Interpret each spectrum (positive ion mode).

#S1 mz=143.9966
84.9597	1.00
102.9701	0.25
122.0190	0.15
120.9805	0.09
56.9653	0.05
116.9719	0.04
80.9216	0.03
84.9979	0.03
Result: Reads as inorganic or metal-containing ion. (p = 0.80). Elutes at 120 s.

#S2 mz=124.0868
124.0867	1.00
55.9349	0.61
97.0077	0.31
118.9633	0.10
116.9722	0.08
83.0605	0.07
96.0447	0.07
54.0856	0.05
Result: Ion formula probably C6H10N3+. A better scan would help confirm this. Elutes at 121 s.

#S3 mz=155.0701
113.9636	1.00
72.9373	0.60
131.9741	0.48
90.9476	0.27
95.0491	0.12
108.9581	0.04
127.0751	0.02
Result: Composition C8H11O3+; not identified further. Much of the strong signal is not assigned to this ion. Elutes at 128 s.

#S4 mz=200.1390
158.1175	1.00 [C8H16NO2+ (loss of CH2N2)]
140.1068	0.77 [C8H14NO+ (loss of CH4N2O)]
95.0853	0.41 [C7H11+]
200.1398	0.36 [precursor]
97.1011	0.20 [C7H13+]
176.9805	0.14
123.0802	0.08 [C8H11O+ (loss of CH7N3O)]
Result: Ion formula probably C9H18N3O2+. (p = 0.53). Elutes at 130 s.

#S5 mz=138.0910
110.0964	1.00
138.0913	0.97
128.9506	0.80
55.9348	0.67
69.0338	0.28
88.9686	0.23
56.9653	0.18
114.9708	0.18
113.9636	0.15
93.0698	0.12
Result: Composition C8H12NO+; not identified further. Elutes at 142 s.

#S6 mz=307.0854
307.0856	1.00 [precursor]
204.0437	0.37 [C6H10N3O3S+]
124.0868	0.30 [C6H10N3+]
184.0060	0.20 [C7H6NO3S+]
241.1080	0.13 [C13H13N4O+ (loss of H2O2S)]
123.0789	0.11 [C6H9N3+•]
148.0505	0.09 [C7H6N3O+]
136.0392	0.09 [C7H6NO2+]
120.0444	0.08 [C7H6NO+]
93.0333	0.07 [C6H5O+]
Result: [M+H]+ of C13H14N4O3S, probably Cc1cc(C)nc(NS(=O)(=O)c2ccc(NC=O)cc2)n1. Class: Benzene and substituted derivatives. (p = 0.73). Elutes at 143 s.
Ranked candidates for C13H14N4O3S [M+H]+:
- Cc1cc(C)nc(NS(=O)(=O)c2ccc(NC=O)cc2)n1, p=0.73
- none of these, p=0.27

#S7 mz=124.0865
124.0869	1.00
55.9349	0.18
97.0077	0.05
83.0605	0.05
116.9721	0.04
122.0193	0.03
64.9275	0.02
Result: Ion formula probably C6H10N3+. A better scan would help confirm this. Elutes at 144 s.

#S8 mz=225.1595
140.1069	1.00 [C8H14NO+ (loss of C4H7NO)]
225.1596	0.70 [precursor]
98.0600	0.27 [C5H8NO+]
162.8199	0.06
202.7771	0.05
Result: C12H21N2O2+; most likely C12H20N2O2 as [M+H]+. No structure assigned. (p = 0.89). Elutes at 145 s.

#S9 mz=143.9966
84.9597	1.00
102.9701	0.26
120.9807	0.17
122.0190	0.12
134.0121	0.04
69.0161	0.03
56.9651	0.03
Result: Reads as inorganic or metal-containing ion. (p = 0.80). Elutes at 145 s.

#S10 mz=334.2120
86.0599	1.00 [C4H8NO+]
164.1070	0.93 [C10H14NO+]
334.2122	0.87 [precursor]
249.1600	0.40 [C14H21N2O2+ (loss of C4H7NO)]
89.0067	0.07
51.9265	0.06
54.0642	0.06
Result: C18H28N3O3+; most likely C18H27N3O3 as [M+H]+. No structure assigned. (p = 0.82). Elutes at 146 s.

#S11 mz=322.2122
322.2126	1.00 [precursor]
237.1598	0.74 [C13H21N2O2+ (loss of C4H7NO)]
98.0600	0.65 [C5H8NO+]
152.1069	0.50 [C9H14NO+]
152.1181	0.06 [C8H14N3+]
290.9028	0.05
280.8992	0.05
159.8653	0.04
55.0178	0.03 [C3H3O+]
Result: C17H28N3O3+; most likely C17H27N3O3 as [M+H]+. No structure assigned. (p = 0.72). Elutes at 149 s.

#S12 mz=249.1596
164.1069	1.00 [C10H14NO+ (loss of C4H7NO)]
86.0601	0.16 [C4H8NO+]
98.0601	0.10 [C5H8NO+]
136.1120	0.05 [C9H14N+]
79.0545	0.04
197.0122	0.03
Result: C14H21N2O2+; most likely C14H20N2O2 as [M+H]+. No structure assigned. (p = 0.84). Elutes at 158 s.

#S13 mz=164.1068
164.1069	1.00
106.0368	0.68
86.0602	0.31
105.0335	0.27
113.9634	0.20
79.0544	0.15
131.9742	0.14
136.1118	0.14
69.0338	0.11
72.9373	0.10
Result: C10H14NO+; most likely C10H13NO as [M+H]+. No structure assigned. Elutes at 158 s.

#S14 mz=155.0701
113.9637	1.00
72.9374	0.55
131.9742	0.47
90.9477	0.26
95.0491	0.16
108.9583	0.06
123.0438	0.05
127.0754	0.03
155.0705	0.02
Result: Composition C8H11O3+; not identified further. Possibly formed in the source. Much of the strong signal is not assigned to this ion. Elutes at 162 s.

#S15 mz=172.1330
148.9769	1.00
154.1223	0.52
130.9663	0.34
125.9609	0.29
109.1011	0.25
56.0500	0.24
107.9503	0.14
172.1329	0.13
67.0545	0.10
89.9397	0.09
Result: C9H18NO2+; most likely C9H17NO2 as [M+H]+. No structure assigned. Much of the strong signal is not assigned to this ion. Elutes at 165 s.

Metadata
Instrument: Q Exactive
Run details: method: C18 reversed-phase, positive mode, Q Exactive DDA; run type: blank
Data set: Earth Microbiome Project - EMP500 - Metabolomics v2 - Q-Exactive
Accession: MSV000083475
